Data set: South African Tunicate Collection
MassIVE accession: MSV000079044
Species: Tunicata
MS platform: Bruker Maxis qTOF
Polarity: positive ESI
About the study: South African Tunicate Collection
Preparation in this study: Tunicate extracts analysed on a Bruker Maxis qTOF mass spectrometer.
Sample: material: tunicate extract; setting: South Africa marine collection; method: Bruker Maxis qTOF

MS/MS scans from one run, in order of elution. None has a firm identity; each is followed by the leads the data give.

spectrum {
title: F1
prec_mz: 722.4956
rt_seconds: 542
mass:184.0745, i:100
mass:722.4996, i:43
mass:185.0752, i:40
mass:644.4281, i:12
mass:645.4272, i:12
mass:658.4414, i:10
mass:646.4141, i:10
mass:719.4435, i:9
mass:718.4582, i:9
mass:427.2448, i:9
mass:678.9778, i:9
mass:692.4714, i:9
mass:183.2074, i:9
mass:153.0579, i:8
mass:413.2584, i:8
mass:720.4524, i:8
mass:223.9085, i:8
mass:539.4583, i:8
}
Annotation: Likely the lipid PS 31:0 (C37H72NO10P, [M+H]+). Confidence 0.75.
Peak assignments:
427.2448 C19H40O8P+
539.4583 C33H64O3P+
644.4281 C34H63NO8P+
658.4414 C35H65NO8P+
722.4996 C37H73NO10P+ precursor

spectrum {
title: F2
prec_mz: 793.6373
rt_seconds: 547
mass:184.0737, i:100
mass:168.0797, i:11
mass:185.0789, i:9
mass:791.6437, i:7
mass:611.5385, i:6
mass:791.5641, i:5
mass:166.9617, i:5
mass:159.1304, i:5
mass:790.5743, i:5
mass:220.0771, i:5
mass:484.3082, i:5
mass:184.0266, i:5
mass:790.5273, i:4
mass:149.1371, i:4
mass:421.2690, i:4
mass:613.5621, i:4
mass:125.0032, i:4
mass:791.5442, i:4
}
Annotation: A weak lead: PC 35:0, C43H86NO8P, [M+NH4]+. This scan alone may not settle the call. Confidence 0.69.
Peak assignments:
168.0797 C5H15NO3P+
484.3082 C22H47NO8P+

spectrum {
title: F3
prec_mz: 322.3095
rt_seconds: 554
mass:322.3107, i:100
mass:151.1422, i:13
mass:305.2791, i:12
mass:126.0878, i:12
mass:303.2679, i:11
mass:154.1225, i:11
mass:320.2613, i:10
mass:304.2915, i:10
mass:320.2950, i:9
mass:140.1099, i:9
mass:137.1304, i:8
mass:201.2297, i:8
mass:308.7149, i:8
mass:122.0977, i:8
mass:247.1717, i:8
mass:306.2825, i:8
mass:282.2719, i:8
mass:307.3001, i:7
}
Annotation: Ion formula probably C21H40NO+. This scan alone may not settle the call.

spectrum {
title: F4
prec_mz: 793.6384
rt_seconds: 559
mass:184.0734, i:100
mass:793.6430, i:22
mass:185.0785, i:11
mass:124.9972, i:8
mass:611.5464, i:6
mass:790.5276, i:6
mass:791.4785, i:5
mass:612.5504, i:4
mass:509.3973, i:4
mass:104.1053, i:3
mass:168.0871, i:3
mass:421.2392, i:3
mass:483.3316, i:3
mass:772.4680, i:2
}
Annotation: C43H90N2O8P+; most likely C43H86NO8P as [M+NH4]+. No structure assigned. Likely class: Glycerophospholipids. Confidence 0.88.
Peak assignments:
124.9972 C4HN2O3+
509.3973 C27H58O6P+
612.5504 C37H75NO3P+
793.6430 C43H90N2O8P+ precursor

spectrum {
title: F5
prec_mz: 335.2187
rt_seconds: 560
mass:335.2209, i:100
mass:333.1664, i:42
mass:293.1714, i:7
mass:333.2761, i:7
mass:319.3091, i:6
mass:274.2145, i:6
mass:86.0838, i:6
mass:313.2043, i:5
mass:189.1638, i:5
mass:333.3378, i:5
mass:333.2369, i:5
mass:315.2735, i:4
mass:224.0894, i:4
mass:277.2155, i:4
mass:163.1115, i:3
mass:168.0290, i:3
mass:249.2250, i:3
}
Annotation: Ion formula probably C18H32NaO4+. This ion alone may not settle the call.

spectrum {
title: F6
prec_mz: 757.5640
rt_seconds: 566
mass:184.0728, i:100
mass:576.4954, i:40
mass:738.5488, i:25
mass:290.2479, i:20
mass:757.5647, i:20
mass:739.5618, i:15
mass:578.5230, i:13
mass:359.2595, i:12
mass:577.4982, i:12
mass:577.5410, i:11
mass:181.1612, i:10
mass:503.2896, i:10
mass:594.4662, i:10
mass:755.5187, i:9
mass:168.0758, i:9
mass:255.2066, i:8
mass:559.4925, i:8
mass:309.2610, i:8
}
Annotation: A weak lead: SM 40:7;O2, C45H79N2O6P, [M+H-H2O]+. Confidence 0.66.
Peak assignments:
255.2066 C14H27N2O2+
290.2479 C19H32NO+
503.2896 C29H44O5P+
559.4925 C40H63O+
757.5647 C45H78N2O5P+ precursor

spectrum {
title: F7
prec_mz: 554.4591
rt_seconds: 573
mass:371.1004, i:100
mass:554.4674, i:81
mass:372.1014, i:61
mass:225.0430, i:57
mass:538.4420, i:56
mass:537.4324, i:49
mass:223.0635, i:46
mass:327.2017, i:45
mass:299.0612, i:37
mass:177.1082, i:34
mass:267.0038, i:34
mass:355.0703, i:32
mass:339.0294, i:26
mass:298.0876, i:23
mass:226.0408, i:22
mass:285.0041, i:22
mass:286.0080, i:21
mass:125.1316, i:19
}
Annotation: Likely siloxane background ion. This scan alone may not settle the call. Confidence 0.93.

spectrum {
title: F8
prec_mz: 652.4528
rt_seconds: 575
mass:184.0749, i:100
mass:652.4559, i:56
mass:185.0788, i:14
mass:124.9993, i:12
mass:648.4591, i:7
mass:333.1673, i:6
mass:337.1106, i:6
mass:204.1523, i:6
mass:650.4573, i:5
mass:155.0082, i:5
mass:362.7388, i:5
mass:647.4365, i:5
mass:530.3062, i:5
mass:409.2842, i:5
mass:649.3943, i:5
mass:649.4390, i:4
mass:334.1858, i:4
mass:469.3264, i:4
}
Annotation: C33H67NO9P+; most likely C33H66NO9P as [M+H]+. No structure assigned. Likely class: Glycerophospholipids. Confidence 0.77.
Peak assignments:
124.9993 C2H6O4P+
333.1673 C12H30O8P+
652.4559 C33H67NO9P+ precursor
